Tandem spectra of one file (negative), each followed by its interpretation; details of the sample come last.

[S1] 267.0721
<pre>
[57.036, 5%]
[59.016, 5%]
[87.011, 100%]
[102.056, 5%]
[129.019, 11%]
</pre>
Composition C9H15O9-; not identified further. This scan alone may not settle the call. Some main peaks are unassigned, so the spectrum may be mixed. tR 6.6 min.

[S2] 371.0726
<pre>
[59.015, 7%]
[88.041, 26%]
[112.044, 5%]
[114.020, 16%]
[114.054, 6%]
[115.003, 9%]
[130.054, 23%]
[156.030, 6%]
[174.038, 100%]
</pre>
Tentative composition C12H14F3N2O8-. This ion alone may not settle the call. Estimated probability 0.69. tR 6.7 min.
Peak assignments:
  59.015 C2H3O2-
  88.041 C3H6NO2-

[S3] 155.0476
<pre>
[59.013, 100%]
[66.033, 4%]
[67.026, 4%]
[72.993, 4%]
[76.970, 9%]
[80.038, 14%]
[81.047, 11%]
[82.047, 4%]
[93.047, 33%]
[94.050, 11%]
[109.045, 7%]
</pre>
Tentative composition C6H7N2O3-. May be an in-source fragment. Estimated probability 0.58. tR 6.9 min.
Peak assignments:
  59.013 C2H3O2-
  72.993 C2HO3-
  81.047 C4H5N2-
  93.047 C5H5N2-

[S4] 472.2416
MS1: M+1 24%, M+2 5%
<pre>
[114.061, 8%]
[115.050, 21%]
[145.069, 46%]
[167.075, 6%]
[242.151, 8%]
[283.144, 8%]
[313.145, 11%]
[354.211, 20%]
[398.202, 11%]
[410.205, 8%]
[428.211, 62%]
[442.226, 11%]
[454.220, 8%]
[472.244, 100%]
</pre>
Tentative composition C20H34N5O8-. The call may need more than this one scan. Estimated probability 0.82. tR 6.8 min.
Peak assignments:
  242.151 C11H20N3O3-
  283.144 C17H19N2O2-
  398.202 C17H28N5O6-
  410.205 C18H28N5O6-
  428.211 C18H30N5O7-
  472.244 C20H34N5O8- (precursor)

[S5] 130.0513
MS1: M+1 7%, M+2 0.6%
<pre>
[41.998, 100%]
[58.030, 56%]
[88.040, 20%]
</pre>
Composition C5H8NO3-; not identified further. Likely class: Carboxylic acids and derivatives. Estimated probability 1.00. tR 6.7 min.
Peak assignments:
  41.998 CNO-
  58.030 C2H4NO-
  88.040 C3H6NO2-

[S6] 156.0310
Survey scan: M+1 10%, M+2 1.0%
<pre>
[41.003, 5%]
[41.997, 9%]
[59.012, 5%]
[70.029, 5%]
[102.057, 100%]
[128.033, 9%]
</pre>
Tentative composition C6H6NO4-. This scan alone may not settle the call. Some main peaks are unassigned, so the spectrum may be mixed. tR 6.7 min.

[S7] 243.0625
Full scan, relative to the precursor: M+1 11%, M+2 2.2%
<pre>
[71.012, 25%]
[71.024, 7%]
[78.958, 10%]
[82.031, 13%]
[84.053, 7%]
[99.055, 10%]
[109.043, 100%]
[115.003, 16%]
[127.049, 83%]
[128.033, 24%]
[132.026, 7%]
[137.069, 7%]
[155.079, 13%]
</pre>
Composition C9H11N2O6-; not identified further. This ion alone may not settle the call. Some main peaks are unassigned, so the spectrum may be mixed. tR 6.8 min.

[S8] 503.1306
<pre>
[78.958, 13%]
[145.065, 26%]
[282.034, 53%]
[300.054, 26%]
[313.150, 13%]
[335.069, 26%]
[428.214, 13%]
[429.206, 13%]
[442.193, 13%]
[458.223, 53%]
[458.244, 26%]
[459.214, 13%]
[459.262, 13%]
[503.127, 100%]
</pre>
Tentative composition C16H28N2O14P-. This scan alone may not settle the call. tR 6.8 min.

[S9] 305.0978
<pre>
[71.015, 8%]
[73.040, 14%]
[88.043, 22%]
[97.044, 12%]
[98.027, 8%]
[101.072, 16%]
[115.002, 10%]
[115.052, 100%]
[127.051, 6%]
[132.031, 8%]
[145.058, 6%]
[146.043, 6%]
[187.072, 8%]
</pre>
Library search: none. Formula: undetermined. Small ions: 101.072 C4H9N2O-, 73.040 C2H5N2O-. tR 6.7 min.

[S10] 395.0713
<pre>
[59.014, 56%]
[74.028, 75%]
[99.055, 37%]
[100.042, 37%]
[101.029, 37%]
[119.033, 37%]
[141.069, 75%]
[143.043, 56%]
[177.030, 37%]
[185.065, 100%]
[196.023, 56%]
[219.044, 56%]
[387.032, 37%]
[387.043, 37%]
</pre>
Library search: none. Formula: undetermined. Small ions: 100.042 C4H6NO2-, 59.014 C2H3O2-. tR 6.7 min.

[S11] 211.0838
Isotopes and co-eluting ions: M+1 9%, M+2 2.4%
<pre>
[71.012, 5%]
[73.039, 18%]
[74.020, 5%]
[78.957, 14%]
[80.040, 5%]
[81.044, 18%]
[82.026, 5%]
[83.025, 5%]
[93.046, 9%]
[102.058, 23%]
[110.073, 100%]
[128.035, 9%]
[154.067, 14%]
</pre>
[M-H]- of C8H12N4O3; a weak lead is Gly-his, NCC(=O)NC(Cc1cnc[nH]1)C(=O)O or something close to it. Likely class: Carboxylic acids and derivatives. Estimated probability 0.52. tR 6.6 min.
Ranked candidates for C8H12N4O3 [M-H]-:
  Gly-his, NCC(=O)NC(Cc1cnc[nH]1)C(=O)O: 52%
  none of these: 48%
Peak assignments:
  83.025 C3H3N2O-
  93.046 C5H5N2-
  110.073 C5H8N3-
  128.035 C5H6NO3-

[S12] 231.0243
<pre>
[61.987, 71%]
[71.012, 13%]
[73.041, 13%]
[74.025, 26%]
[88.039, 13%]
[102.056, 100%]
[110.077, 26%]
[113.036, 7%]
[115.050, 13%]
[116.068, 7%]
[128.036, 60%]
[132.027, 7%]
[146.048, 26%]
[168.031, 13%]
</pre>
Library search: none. Formula: undetermined. Small ions: 74.025 C2H4NO2-, 73.041 C2H5N2O-. Often a marker: 74.025 (glycinate); isomers are possible. tR 6.6 min.

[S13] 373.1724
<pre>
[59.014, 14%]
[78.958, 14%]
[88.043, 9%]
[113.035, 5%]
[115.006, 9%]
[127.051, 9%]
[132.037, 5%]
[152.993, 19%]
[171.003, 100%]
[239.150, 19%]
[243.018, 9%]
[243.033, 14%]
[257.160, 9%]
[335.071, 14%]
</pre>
Tentative composition C15H25N4O7-. The call may need more than this one scan. Some main peaks are unassigned, so the spectrum may be mixed. The spectrum may be mixed. tR 6.8 min.

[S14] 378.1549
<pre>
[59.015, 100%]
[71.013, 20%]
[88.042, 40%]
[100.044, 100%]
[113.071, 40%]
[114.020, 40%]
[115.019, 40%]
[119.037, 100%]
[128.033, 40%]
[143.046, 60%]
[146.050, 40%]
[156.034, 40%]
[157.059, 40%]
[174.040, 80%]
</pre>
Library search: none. Formula: undetermined. Small ions: 114.020 C4H4NO3-, 88.042 C3H6NO2-, 71.013 C3H3O2-, 59.015 C2H3O2-. tR 6.7 min.

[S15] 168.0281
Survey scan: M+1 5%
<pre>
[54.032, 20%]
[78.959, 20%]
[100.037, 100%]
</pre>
Likely glutamic acid, NC(CCC(=O)O)C(=O)O (C5H9NO4, [M+Na-2H]-). Likely class: Carboxylic acids and derivatives. This ion alone may not settle the call. Estimated probability 0.89. tR 6.7 min.
Peak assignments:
  54.032 CH5NNa-

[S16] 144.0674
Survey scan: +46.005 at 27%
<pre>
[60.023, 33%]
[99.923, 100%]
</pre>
Composition C6H10NO3-; not identified further. This scan alone may not settle the call. Some main peaks are unassigned, so the spectrum may be mixed. tR 6.6 min.

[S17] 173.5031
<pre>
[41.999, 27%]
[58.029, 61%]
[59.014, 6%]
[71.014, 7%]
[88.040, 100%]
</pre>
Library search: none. Formula: undetermined. The spectrum may be mixed. tR 6.7 min.

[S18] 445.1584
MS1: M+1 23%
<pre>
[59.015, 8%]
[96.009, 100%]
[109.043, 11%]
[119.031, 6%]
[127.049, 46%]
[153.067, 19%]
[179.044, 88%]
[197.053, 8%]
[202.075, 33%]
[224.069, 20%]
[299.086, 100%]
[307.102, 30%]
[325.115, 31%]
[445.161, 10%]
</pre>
Likely metal adduct ion. Estimated probability 0.53. tR 6.6 min.

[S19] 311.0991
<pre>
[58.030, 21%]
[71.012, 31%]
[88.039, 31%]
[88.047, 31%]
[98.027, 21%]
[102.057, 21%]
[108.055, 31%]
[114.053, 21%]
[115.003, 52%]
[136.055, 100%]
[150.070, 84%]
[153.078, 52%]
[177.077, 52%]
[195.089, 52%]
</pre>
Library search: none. Formula: undetermined. Small ions: 115.003 C4H3O4-, 102.057 C4H8NO2-, 88.039 C3H6NO2-, 58.030 C2H4NO-. tR 6.7 min.

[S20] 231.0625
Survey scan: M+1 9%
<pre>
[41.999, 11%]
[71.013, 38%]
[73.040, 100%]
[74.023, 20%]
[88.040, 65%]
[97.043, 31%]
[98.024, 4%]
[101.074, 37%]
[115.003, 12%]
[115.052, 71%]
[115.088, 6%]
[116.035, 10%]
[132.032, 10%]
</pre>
[M-H]- of C8H12N2O6; probably 2-[(2-acetamidoacetyl)amino]butanedioic acid, CC(=O)NCC(=O)NC(CC(=O)O)C(=O)O or a near isomer. Likely class: Carboxylic acids and derivatives. Estimated probability 0.74. tR 6.7 min.
Ranked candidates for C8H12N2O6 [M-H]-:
  2-[(2-acetamidoacetyl)amino]butanedioic acid, CC(=O)NCC(=O)NC(CC(=O)O)C(=O)O: 74%
  none of these: 26%
Peak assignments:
  41.999 CNO-
  71.013 C3H3O2-
  73.040 C2H5N2O-
  74.023 C2H4NO2-
  88.040 C3H6NO2-
  98.024 C4H4NO2-
  115.003 C4H3O4-
  115.052 C4H7N2O2-
  115.088 C5H11N2O-
  116.035 C4H6NO3-

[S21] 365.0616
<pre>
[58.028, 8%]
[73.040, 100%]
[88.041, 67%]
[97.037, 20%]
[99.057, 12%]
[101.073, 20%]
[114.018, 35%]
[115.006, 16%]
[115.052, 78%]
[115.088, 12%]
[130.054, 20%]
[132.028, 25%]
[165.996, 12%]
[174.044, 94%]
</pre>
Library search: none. Formula: undetermined. Small ions: 115.088 C5H11N2O-, 114.018 C4H4NO3-, 101.073 C4H9N2O-, 99.057 C4H7N2O-, 88.041 C3H6NO2-, 73.040 C2H5N2O-. tR 6.7 min.

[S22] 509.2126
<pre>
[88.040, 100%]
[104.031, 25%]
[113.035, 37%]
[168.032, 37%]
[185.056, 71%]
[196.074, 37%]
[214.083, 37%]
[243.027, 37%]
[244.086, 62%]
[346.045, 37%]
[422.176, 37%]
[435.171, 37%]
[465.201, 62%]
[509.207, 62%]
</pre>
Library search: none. Formula: undetermined. Small ions: 113.035 C4H5N2O2-, 88.040 C3H6NO2-. tR 6.7 min.

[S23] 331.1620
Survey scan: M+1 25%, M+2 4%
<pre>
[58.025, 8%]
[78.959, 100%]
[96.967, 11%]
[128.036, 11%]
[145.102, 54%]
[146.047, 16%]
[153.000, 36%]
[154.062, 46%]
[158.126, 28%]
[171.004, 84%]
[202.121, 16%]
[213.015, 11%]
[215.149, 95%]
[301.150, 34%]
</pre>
Likely formula C13H24N4O6 ([M-H]-, ion C13H23N4O6-). Likely class: Polypeptides. Estimated probability 0.81. tR 6.8 min.
Ranked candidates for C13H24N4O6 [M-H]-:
  CC(=O)NCC(=O)NC(CO)C(=O)NC(CCCCN)C(=O)O (in silico): 5%
  CC(=O)NC(CO)C(=O)NCC(=O)NC(CCCCN)C(=O)O (in silico): 5%
  none of these: 90%
Peak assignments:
  128.036 C5H6NO3-
  145.102 C11H13-
  146.047 C5H8NO4-
  154.062 C6H8N3O2-
  171.004 C5H3N2O5-
  215.149 C9H19N4O2-
  301.150 C12H21N4O5-

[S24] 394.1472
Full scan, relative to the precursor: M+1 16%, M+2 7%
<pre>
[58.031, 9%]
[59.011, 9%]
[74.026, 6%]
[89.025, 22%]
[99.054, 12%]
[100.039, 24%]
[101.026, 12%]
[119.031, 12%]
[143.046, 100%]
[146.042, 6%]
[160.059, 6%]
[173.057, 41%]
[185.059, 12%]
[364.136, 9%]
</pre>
Likely formula C14H25N3O10 ([M-H]-, ion C14H24N3O10-). Estimated probability 0.87. tR 6.6 min.
Ranked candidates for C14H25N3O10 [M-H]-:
  CC(=O)NC1C(OCC(N)C(=O)NC(CO)C(=O)O)OC(CO)C(O)C1O (in silico): 19%
  none of these: 81%
Peak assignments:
  74.026 C2H4NO2-
  89.025 C3H5O3-
  143.046 C5H7N2O3-
  173.057 C6H9N2O4-
  364.136 C13H22N3O9-

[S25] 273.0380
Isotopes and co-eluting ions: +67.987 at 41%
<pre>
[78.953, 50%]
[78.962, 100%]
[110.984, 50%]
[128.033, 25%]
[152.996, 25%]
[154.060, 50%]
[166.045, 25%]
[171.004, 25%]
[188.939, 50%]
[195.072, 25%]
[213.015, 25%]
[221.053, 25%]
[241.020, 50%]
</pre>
Composition C7H14O9P-; not identified further. Some main peaks are unassigned, so the spectrum may be mixed. tR 6.9 min.

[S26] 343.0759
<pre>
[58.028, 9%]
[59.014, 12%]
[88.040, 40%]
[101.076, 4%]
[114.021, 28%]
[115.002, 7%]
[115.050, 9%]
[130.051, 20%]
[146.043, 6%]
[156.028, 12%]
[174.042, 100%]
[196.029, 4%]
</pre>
Likely formula C10H16N2O7 ([M-H+HCOONa]-, ion C11H16N2NaO9-). This ion alone may not settle the call. Estimated probability 0.88. tR 6.7 min.
Peak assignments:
  59.014 C2H3O2-
  88.040 C3H6NO2-
  115.002 C2H4NaO4-
  130.051 C5H8NO3-
  146.043 C3H9NNaO4-
  156.028 C4H7NNaO4-

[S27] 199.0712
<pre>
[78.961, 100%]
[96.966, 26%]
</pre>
Tentative composition C8H11N2O4-. May be an in-source fragment. Some main peaks are unassigned, so the spectrum may be mixed. The spectrum may be mixed. tR 6.8 min.

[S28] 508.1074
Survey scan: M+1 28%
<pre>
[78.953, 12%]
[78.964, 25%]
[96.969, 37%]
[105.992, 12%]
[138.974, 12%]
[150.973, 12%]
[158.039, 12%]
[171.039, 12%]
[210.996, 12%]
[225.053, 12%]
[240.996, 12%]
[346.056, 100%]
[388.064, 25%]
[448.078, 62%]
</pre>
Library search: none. Formula: undetermined. Neutral losses: C6H10O5 to 346.056. Small ions: 171.039 C6H7N2O4-. tR 6.8 min.

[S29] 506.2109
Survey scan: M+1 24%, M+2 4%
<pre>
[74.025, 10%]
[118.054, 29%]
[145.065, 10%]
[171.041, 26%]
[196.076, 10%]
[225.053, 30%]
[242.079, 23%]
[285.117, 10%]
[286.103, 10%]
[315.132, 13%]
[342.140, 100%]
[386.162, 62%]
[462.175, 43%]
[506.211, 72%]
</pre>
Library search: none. Formula: undetermined. Small ions: 74.025 C2H4NO2-. tR 6.9 min.

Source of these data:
Organism: Homo sapiens
Mass spectrometer: ABI Sciex 6600 TripleTOF
Strain: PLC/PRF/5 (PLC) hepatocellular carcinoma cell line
Material: Cultured cells
Genotype: circLARP2 knockout
Run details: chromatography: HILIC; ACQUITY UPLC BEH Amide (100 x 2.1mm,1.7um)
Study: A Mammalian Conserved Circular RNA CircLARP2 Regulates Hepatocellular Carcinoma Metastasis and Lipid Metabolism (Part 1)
